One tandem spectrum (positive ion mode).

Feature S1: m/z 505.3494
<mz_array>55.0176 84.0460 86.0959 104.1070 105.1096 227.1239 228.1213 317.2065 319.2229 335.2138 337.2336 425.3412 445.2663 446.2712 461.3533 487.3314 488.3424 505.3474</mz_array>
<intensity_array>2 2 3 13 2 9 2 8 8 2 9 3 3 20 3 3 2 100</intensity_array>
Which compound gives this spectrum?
Low-mass fragments fit 104.1070 C5H14NO+, 86.0959 C5H12N+, 55.0176 C3H3O+. Often a marker: 104.1070 (choline), 86.0959 (leucine or isoleucine immonium); isomers are possible. No formula scored well. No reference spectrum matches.

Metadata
Species: Homo sapiens
MS platform: 6545 Q-TOF LC/MS
Data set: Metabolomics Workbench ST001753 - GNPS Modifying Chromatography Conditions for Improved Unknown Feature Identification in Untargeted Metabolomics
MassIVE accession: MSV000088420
